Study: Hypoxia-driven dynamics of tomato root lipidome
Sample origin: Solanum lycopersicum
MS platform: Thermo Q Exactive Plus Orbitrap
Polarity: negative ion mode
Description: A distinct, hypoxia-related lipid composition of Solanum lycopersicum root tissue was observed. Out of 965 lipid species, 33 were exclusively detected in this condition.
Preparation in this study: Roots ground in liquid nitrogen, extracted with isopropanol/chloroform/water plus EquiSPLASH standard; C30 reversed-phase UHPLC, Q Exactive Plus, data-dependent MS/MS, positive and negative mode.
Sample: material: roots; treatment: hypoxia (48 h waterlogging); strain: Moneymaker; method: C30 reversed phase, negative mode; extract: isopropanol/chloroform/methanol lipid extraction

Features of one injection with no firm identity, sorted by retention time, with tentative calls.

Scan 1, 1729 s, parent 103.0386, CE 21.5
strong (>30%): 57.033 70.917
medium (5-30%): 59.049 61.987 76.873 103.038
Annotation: Precursor loses CO2 to 59.049, CH2O2 to 57.033. Formula: undetermined. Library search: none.

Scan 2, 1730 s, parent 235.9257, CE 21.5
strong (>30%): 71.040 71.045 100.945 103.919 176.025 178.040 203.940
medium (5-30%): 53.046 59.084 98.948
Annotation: Likely inorganic or metal-containing ion. This scan alone may not settle the call. (p = 0.78)

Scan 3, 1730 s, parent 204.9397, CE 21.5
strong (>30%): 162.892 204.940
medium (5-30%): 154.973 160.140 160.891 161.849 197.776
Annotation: Likely inorganic or metal-containing ion. (p = 0.80)

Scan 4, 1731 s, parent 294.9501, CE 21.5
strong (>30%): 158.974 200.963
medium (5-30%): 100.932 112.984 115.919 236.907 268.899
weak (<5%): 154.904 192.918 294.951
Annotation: Likely inorganic or metal-containing ion. (p = 0.80)

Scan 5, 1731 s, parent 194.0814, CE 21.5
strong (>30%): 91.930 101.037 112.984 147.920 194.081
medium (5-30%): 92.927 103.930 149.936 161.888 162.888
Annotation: Likely inorganic or metal-containing ion. (p = 0.80) The spectrum may be mixed.

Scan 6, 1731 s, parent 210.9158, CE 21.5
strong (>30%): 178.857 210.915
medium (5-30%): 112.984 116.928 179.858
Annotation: Likely inorganic or metal-containing ion. (p = 0.80) The spectrum may be mixed.

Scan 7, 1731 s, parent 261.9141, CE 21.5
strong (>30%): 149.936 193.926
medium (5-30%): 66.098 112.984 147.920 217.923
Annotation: Likely inorganic or metal-containing ion. (p = 0.80)

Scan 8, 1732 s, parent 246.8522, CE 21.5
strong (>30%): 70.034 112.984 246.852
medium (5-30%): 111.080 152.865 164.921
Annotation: Likely inorganic or metal-containing ion. (p = 0.80)
